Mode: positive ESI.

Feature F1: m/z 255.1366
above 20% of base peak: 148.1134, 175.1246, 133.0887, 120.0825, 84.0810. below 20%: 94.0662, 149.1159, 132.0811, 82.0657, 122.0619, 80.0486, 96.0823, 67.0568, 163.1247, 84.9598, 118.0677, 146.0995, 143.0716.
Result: C12H19N2O4+; most likely C12H18N2O4 as [M+H]+. No structure assigned. (p = 0.89). Retention time: 2.5 min.
Chance of each structure for C12H18N2O4 [M+H]+: pyrraline, NC(CCCCn1c(C=O)ccc1CO)C(=O)O: 0.30; something else: 0.70
Fragment ions: 175.1246 = C11H15N2+ (CH4O4 lost); 163.1247 = C10H15N2+ (C2H4O4 lost); 148.1134 = C10H14N+ (C2H5NO4 lost); 143.0716 = C7H11O3+ (C5H8N2O lost); 133.0887 = C9H11N+•; 132.0811 = C9H10N+ (C3H9NO4 lost); 122.0619 = C7H8NO+ (C5H11NO3 lost); 120.0825 = C8H10N+ (C4H9NO4 lost); 96.0823 = C6H10N+ (C6H9NO4 lost); 94.0662 = C6H8N+ (C6H11NO4 lost); 84.0810 = C5H10N+ (C7H9NO4 lost); 82.0657 = C5H8N+ (C7H11NO4 lost)

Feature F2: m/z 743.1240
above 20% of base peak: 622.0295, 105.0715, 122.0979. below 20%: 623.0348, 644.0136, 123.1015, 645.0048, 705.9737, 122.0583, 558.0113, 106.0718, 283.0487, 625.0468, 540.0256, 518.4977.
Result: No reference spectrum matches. No formula scored well. By mass alone: 122.0979 C8H12N+, 105.0715 C8H9+. Retention time: 1.5 min.

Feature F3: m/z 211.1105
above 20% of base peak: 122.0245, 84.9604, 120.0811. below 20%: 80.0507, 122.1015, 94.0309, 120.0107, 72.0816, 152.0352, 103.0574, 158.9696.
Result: C10H15N2O3+; most likely C10H14N2O3 as [M+H]+. No structure assigned. (p = 0.75). Retention time: 2.8 min.
Fragment ions: 152.0352 = C7H6NO3+ (C3H9N lost); 122.0245 = C6H4NO2+ (C4H11NO lost); 120.0811 = C8H10N+ (C2H5NO3 lost); 80.0507 = C5H6N+ (C5H9NO3 lost); 72.0816 = C4H10N+ (C6H5NO3 lost)

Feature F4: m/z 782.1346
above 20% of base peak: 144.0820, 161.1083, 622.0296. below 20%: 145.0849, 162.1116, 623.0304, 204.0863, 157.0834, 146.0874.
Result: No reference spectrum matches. No formula scored well. By mass alone: 161.1083 C10H13N2+, 144.0820 C10H10N+. Retention time: 2.7 min.

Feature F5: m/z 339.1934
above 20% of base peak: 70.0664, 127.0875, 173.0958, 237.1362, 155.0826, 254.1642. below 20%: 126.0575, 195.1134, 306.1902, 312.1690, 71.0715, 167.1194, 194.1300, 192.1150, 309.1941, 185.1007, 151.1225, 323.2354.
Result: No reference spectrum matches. No formula scored well. By mass alone: 70.0664 C4H8N+. Often a marker: 70.0664 (proline immonium); isomers are possible. Retention time: 2.5 min.

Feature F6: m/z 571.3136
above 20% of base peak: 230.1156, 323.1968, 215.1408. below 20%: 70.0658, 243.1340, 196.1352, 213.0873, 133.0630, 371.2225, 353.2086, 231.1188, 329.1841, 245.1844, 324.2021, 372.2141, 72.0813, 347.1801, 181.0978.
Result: C25H43N6O9+; most likely C25H42N6O9 as [M+H]+. No structure assigned. A better scan would help confirm this. (p = 0.88). Retention time: 3.0 min.
Chance of each structure for C25H42N6O9 [M+H]+: CCC(C)C(NC(=O)C(N)CCC(=O)O)C(=O)NC(C(=O)N1CCCC1C(=O)NC(CC(N)=O)C(=O)O)C(C)C: 0.40; something else: 0.60
Fragment ions: 353.2086 = C18H29N2O5+; 230.1156 = C9H16N3O4+; 215.1408 = C10H19N2O3+; 196.1352 = C11H18NO2+; 181.0978 = C9H13N2O2+; 72.0813 = C4H10N+; 70.0658 = C4H8N+

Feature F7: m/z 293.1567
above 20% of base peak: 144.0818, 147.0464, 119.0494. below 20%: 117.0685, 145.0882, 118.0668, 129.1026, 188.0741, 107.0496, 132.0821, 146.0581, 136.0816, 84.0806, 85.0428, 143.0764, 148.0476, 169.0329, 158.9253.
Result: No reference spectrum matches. No formula scored well. By mass alone: 84.0806 C5H10N+. Retention time: 2.9 min.

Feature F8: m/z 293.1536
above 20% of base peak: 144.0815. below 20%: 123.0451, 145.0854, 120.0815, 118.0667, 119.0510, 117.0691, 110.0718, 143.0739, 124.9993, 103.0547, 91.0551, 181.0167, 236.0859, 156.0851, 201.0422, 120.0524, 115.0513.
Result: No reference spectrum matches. No formula scored well. By mass alone: 144.0815 C10H10N+, 120.0815 C8H10N+, 118.0667 C8H8N+, 103.0547 C8H7+. Retention time: 2.9 min.

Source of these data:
Organism or sample type: Homo sapiens
MS platform: maXis
Study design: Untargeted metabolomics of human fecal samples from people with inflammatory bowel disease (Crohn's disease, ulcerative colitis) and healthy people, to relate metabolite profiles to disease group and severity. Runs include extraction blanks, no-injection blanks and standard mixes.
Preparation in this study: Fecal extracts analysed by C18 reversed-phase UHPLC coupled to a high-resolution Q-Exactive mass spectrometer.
This injection: material: feces; clinical group: Crohn's disease
Data set: IBD Severity Part 2 Human Samples
